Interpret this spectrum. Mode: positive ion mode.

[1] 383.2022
Mz:57.0695; abundance:23; assignment:C4H9+
Mz:69.0693; abundance:17; assignment:C5H9+
Mz:71.0850; abundance:19; assignment:C5H11+
Mz:81.0692; abundance:100; assignment:C6H9+
Mz:83.0847; abundance:21; assignment:C6H11+
Mz:93.0691; abundance:30; assignment:C7H9+
Mz:95.0849; abundance:61; assignment:C7H11+
Mz:107.0485; abundance:20; assignment:C7H7O+
Mz:107.0847; abundance:29; assignment:C8H11+
Mz:109.1005; abundance:32; assignment:C8H13+
Mz:135.1159; abundance:30; assignment:C10H15+
Mz:145.1000; abundance:17; assignment:C11H13+
Mz:157.1005; abundance:26; assignment:C12H13+
Mz:163.1099; abundance:17; assignment:C11H15O+
Mz:163.1462; abundance:24; assignment:C12H19+
Mz:169.1567; abundance:15; assignment:C11H21O+
Mz:247.2400; abundance:24
Mz:327.0767; abundance:22
Mz:337.2020; abundance:25
Mz:383.2023; abundance:53; assignment:C20H31O7+ precursor
Call: Best ion formula, uncertain: C20H31O7+. tR 770 s.

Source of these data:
MS platform: Orbitrap Fusion Lumos
Study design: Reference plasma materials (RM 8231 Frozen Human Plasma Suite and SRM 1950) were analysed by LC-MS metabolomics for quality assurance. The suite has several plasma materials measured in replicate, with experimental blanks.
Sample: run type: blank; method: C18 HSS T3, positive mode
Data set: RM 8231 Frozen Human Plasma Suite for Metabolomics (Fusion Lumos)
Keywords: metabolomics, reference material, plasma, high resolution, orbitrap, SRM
